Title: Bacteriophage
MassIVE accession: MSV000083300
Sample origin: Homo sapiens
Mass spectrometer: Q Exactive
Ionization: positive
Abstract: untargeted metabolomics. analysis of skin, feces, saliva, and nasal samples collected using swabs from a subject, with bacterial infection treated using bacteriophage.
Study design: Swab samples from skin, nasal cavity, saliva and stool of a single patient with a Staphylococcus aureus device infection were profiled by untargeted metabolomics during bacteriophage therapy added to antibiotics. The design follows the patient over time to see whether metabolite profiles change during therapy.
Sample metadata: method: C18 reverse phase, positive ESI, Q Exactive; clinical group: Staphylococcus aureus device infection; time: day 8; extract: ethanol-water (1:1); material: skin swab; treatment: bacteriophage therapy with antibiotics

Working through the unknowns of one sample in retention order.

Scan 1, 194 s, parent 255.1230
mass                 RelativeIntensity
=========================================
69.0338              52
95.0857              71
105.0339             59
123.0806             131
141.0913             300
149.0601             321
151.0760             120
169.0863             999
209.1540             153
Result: Ion C13H19O5+, likely [M+H]+ of C13H18O5; structure open.
Peak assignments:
m/z 69.0338 C4H5O+
m/z 95.0857 C7H11+
m/z 105.0339 C7H5O+
m/z 123.0806 C8H11O+
m/z 141.0913 C8H13O2+
m/z 149.0601 C9H9O2+
m/z 151.0760 C9H11O2+
m/z 169.0863 C9H13O3+

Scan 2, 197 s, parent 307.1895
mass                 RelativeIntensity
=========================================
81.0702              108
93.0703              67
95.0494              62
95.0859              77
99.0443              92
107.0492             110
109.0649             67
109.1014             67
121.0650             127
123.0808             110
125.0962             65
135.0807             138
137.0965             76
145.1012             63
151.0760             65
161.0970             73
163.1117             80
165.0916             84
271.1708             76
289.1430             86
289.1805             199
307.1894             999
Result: Tentative composition C18H27O4+. This scan alone may not settle the call.
Peak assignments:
m/z 81.0702 C6H9+
m/z 93.0703 C7H9+
m/z 95.0494 C6H7O+
m/z 95.0859 C7H11+
m/z 99.0443 C5H7O2+
m/z 107.0492 C7H7O+
m/z 109.0649 C7H9O+
m/z 109.1014 C8H13+
m/z 121.0650 C8H9O+
m/z 123.0808 C8H11O+
m/z 125.0962 C8H13O+
m/z 135.0807 C9H11O+
m/z 137.0965 C9H13O+
m/z 145.1012 C11H13+
m/z 151.0760 C9H11O2+
m/z 161.0970 C11H13O+
m/z 163.1117 C11H15O+
m/z 165.0916 C10H13O2+
m/z 271.1708 C18H23O2+
m/z 289.1805 C18H25O3+
m/z 307.1894 C18H27O4+ precursor

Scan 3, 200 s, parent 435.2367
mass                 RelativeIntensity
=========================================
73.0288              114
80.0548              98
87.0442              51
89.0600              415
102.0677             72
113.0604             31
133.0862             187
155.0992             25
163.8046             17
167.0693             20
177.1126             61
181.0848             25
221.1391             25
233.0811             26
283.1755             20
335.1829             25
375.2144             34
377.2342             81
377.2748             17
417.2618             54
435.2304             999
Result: Fragments with one fitting formula: 133.0862 C6H13O3+, 113.0604 C6H9O2+, 89.0600 C4H9O2+, 87.0442 C4H7O2+, 73.0288 C3H5O2+. Possible markers: 133.0862 (polyethylene glycol unit), 89.0600 (polyethylene glycol unit). Candidate ion formulas, none certain: C22H36NaO7+ 0.09.

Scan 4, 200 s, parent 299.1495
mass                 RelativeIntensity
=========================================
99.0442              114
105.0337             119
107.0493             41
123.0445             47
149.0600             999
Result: Tentatively 2-[2-[2-(2-hydroxyethoxy)ethoxy]ethoxy]ethyl benzoate, O=C(OCCOCCOCCOCCO)c1ccccc1 (C15H22O6, [M+H]+).
Peak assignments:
m/z 99.0442 C5H7O2+
m/z 105.0337 C7H5O+
m/z 107.0493 C7H7O+
m/z 123.0445 C7H7O2+
m/z 149.0600 C9H9O2+
Chance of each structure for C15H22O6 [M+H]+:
2-[2-[2-(2-hydroxyethoxy)ethoxy]ethoxy]ethyl benzoate, O=C(OCCOCCOCCOCCO)c1ccccc1 (65%)
not listed (35%)

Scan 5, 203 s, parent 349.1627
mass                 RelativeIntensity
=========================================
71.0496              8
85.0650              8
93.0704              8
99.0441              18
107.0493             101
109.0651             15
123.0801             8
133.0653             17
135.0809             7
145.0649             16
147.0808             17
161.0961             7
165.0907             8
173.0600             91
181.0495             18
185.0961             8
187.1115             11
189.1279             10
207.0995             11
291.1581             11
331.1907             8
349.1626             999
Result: Tentative composition C17H26NaO6+. This ion alone may not settle the call.
Peak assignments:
m/z 71.0496 C4H7O+
m/z 85.0650 C5H9O+
m/z 93.0704 C7H9+
m/z 99.0441 C5H7O2+
m/z 107.0493 C7H7O+
m/z 109.0651 C7H9O+
m/z 123.0801 C8H11O+
m/z 133.0653 C9H9O+
m/z 135.0809 C9H11O+
m/z 145.0649 C10H9O+
m/z 147.0808 C10H11O+
m/z 161.0961 C11H13O+
m/z 165.0907 C10H13O2+
m/z 173.0600 C11H9O2+
m/z 181.0495 C9H9O4+
m/z 185.0961 C13H13O+
m/z 187.1115 C13H15O+
m/z 189.1279 C13H17O+
m/z 207.0995 C10H16NaO3+
m/z 291.1581 C15H24NaO4+
m/z 349.1626 C17H26NaO6+ precursor

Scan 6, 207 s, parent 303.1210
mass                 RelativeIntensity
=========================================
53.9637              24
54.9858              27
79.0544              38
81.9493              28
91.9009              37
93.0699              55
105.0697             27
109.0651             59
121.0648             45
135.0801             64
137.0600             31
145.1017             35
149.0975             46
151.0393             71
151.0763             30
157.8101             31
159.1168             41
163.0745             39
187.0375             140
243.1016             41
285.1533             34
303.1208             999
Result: Tentative composition C15H20NaO5+.
Peak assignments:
m/z 79.0544 C6H7+
m/z 93.0699 C7H9+
m/z 105.0697 C8H9+
m/z 109.0651 C7H9O+
m/z 121.0648 C8H9O+
m/z 135.0801 C9H11O+
m/z 137.0600 C8H9O2+
m/z 145.1017 C11H13+
m/z 151.0393 C8H7O3+
m/z 151.0763 C9H11O2+
m/z 159.1168 C12H15+
m/z 187.0375 C9H8NaO3+
m/z 243.1016 C15H15O3+
m/z 303.1208 C15H20NaO5+ precursor

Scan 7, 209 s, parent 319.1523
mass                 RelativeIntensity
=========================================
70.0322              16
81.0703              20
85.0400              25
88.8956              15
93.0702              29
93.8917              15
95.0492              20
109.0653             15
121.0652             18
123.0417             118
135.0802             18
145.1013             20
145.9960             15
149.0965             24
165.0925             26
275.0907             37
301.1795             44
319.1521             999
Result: Tentative composition C16H24NaO5+.
Peak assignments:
m/z 81.0703 C6H9+
m/z 93.0702 C7H9+
m/z 95.0492 C6H7O+
m/z 109.0653 C7H9O+
m/z 121.0652 C8H9O+
m/z 123.0417 C5H8NaO2+
m/z 135.0802 C9H11O+
m/z 145.1013 C11H13+
m/z 149.0965 C10H13O+
m/z 319.1521 C16H24NaO5+ precursor
Chance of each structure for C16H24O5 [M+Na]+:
nonyl 3,4,5-trihydroxybenzoate, CCCCCCCCCOC(=O)c1cc(O)c(O)c(O)c1 (10%)
not listed (90%)

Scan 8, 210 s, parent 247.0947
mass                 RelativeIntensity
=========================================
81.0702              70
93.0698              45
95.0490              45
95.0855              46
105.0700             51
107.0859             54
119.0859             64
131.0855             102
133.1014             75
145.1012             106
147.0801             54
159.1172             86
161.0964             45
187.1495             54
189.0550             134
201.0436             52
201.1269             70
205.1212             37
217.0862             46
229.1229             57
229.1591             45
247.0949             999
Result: Fragments with one fitting formula: 145.1012 C11H13+, 133.1014 C10H13+, 131.0855 C10H11+, 119.0859 C9H11+, 107.0859 C8H11+, 105.0700 C8H9+, 95.0855 C7H11+, 95.0490 C6H7O+, 93.0698 C7H9+, 81.0702 C6H9+.

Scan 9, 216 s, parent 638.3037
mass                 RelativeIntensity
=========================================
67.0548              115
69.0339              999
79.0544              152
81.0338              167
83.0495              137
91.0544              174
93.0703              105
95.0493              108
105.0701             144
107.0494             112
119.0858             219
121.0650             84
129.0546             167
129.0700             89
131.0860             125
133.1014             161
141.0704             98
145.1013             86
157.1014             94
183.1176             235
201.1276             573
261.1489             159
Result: Tentative composition C28H48NO15+.
Peak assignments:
m/z 67.0548 C5H7+
m/z 69.0339 C4H5O+
m/z 79.0544 C6H7+
m/z 81.0338 C5H5O+
m/z 83.0495 C5H7O+
m/z 91.0544 C7H7+
m/z 93.0703 C7H9+
m/z 95.0493 C6H7O+
m/z 105.0701 C8H9+
m/z 107.0494 C7H7O+
m/z 119.0858 C9H11+
m/z 121.0650 C8H9O+
m/z 129.0546 C6H9O3+
m/z 129.0700 C10H9+
m/z 131.0860 C10H11+
m/z 133.1014 C10H13+
m/z 141.0704 C11H9+
m/z 145.1013 C11H13+
m/z 157.1014 C12H13+
m/z 183.1176 C14H15+
m/z 201.1276 C14H17O+
m/z 261.1489 C16H21O3+

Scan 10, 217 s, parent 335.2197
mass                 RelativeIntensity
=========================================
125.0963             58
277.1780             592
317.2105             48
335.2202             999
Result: Ion C18H32NaO4+, likely [M+Na]+ of C18H32O4; structure open. This scan alone may not settle the call.
Peak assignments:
m/z 125.0963 C8H13O+
m/z 277.1780 C15H26NaO3+
m/z 335.2202 C18H32NaO4+ precursor

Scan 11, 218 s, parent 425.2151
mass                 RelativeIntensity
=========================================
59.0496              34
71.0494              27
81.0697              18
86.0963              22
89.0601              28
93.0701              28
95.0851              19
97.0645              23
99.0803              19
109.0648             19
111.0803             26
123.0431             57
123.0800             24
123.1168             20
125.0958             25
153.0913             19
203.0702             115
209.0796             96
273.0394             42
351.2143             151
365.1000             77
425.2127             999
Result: Losses from the precursor: C2H2O3 to 351.2143. Fragments with one fitting formula: 123.1168 C9H15+, 111.0803 C7H11O+, 109.0648 C7H9O+, 99.0803 C6H11O+, 93.0701 C7H9+, 89.0601 C4H9O2+, 86.0963 C5H12N+, 81.0697 C6H9+, 71.0494 C4H7O+, 59.0496 C3H7O+. Possible markers: 89.0601 (polyethylene glycol unit).

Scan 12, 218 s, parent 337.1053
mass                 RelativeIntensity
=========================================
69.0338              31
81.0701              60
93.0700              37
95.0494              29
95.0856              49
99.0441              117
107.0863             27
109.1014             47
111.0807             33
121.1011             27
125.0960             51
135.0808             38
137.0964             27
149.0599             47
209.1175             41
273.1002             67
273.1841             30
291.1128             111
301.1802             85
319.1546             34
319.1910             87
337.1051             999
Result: Fragments with one fitting formula: 137.0964 C9H13O+, 135.0808 C9H11O+, 125.0960 C8H13O+, 121.1011 C9H13+, 111.0807 C7H11O+, 109.1014 C8H13+, 107.0863 C8H11+, 99.0441 C5H7O2+, 95.0856 C7H11+, 95.0494 C6H7O+, 93.0700 C7H9+, 81.0701 C6H9+, 69.0338 C4H5O+.

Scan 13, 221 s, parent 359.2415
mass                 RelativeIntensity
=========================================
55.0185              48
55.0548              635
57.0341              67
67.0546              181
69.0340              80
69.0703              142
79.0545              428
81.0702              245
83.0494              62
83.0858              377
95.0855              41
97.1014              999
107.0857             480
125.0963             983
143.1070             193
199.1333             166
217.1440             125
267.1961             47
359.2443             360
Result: Fragments with one fitting formula: 143.1070 C8H15O2+, 125.0963 C8H13O+, 107.0857 C8H11+, 97.1014 C7H13+, 83.0858 C6H11+, 83.0494 C5H7O+, 81.0702 C6H9+, 79.0545 C6H7+, 69.0703 C5H9+, 69.0340 C4H5O+, 67.0546 C5H7+, 57.0341 C3H5O+, 55.0548 C4H7+.

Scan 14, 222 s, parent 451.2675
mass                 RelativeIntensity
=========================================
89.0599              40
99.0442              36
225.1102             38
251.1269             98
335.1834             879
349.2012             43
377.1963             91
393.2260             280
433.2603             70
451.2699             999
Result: Tentative composition C23H40NaO7+. This scan alone may not settle the call.
Peak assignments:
m/z 89.0599 C4H9O2+
m/z 99.0442 C5H7O2+
m/z 225.1102 C10H18NaO4+
m/z 335.1834 C17H28NaO5+
m/z 349.2012 C20H29O5+
m/z 393.2260 C20H34NaO6+
m/z 451.2699 C23H40NaO7+ precursor

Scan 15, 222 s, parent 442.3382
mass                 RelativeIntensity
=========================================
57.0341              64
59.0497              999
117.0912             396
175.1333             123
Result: Likely PPG (7), CC(O)COC(C)COC(C)COC(C)COC(C)COC(C)COC(C)CO (C21H44O8, [M+NH4]+).
Peak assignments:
m/z 57.0341 C3H5O+
m/z 59.0497 C3H7O+
m/z 117.0912 C6H13O2+
m/z 175.1333 C9H19O3+
Chance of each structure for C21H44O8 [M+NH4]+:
PPG (7), CC(O)COC(C)COC(C)COC(C)COC(C)COC(C)COC(C)CO (86%)
CC(O)COCC(C)OCC(C)OCC(C)OCC(C)OCC(C)OCC(C)O (3%)
not listed (11%)

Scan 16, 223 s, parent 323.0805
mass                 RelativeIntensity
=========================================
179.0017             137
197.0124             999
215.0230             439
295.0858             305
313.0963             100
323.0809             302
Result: Reads as metal adduct ion.

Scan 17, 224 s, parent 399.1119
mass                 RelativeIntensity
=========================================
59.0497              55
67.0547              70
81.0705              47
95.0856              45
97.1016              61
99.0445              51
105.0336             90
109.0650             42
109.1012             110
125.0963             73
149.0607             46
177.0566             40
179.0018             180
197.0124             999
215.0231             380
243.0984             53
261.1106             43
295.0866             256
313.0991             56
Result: Fragments with one fitting formula: 125.0963 C8H13O+, 109.1012 C8H13+, 99.0445 C5H7O2+, 97.1016 C7H13+, 67.0547 C5H7+, 59.0497 C3H7O+.

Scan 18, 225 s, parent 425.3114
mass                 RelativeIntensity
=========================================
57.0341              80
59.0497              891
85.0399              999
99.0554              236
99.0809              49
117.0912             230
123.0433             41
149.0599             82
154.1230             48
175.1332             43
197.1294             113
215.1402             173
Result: Likely PPG (7), CC(O)COC(C)COC(C)COC(C)COC(C)COC(C)COC(C)CO (C21H44O8, [M+H]+). Much of the strong signal is not assigned to this ion.

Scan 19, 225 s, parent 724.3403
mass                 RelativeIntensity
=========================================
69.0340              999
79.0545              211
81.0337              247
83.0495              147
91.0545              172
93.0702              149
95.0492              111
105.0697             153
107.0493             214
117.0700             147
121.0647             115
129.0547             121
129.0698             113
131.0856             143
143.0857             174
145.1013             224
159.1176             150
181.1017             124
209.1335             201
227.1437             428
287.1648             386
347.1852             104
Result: Tentative composition C32H54NO17+.
Peak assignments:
m/z 69.0340 C4H5O+
m/z 79.0545 C6H7+
m/z 81.0337 C5H5O+
m/z 83.0495 C5H7O+
m/z 91.0545 C7H7+
m/z 93.0702 C7H9+
m/z 95.0492 C6H7O+
m/z 105.0697 C8H9+
m/z 107.0493 C7H7O+
m/z 117.0700 C9H9+
m/z 121.0647 C8H9O+
m/z 129.0547 C6H9O3+
m/z 129.0698 C10H9+
m/z 131.0856 C10H11+
m/z 143.0857 C11H11+
m/z 145.1013 C11H13+
m/z 159.1176 C12H15+
m/z 181.1017 C14H13+
m/z 209.1335 C16H17+
m/z 227.1437 C16H19O+
m/z 287.1648 C18H23O3+
m/z 347.1852 C20H27O5+

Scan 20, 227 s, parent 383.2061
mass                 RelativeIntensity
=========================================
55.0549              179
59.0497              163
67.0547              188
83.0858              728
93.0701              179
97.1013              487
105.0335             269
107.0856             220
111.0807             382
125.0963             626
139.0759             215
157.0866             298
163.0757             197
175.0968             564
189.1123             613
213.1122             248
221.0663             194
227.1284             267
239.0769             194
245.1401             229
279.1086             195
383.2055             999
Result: Tentative composition C18H32NaO7+. This ion alone may not settle the call.
Peak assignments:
m/z 55.0549 C4H7+
m/z 59.0497 C3H7O+
m/z 67.0547 C5H7+
m/z 83.0858 C6H11+
m/z 93.0701 C7H9+
m/z 97.1013 C7H13+
m/z 105.0335 C7H5O+
m/z 107.0856 C8H11+
m/z 111.0807 C7H11O+
m/z 125.0963 C8H13O+
m/z 139.0759 C8H11O2+
m/z 157.0866 C8H13O3+
m/z 163.0757 C10H11O2+
m/z 175.0968 C8H15O4+
m/z 189.1123 C9H17O4+
m/z 213.1122 C11H17O4+
m/z 221.0663 C8H13O7+
m/z 227.1284 C12H19O4+
m/z 383.2055 C18H32NaO7+ precursor

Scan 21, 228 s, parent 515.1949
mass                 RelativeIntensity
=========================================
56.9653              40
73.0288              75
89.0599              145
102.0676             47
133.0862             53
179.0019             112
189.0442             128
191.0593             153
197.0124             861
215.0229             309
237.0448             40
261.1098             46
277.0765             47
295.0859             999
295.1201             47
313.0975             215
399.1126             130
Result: Fragments with one fitting formula: 133.0862 C6H13O3+, 89.0599 C4H9O2+, 73.0288 C3H5O2+.

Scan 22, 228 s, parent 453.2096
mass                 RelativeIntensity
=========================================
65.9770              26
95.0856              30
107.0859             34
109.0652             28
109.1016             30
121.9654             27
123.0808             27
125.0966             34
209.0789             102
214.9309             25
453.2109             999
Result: Tentative composition C21H34NaO9+.
Peak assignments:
m/z 95.0856 C7H11+
m/z 107.0859 C8H11+
m/z 109.0652 C7H9O+
m/z 109.1016 C8H13+
m/z 123.0808 C8H11O+
m/z 125.0966 C8H13O+
m/z 209.0789 C9H14NaO4+
m/z 453.2109 C21H34NaO9+ precursor
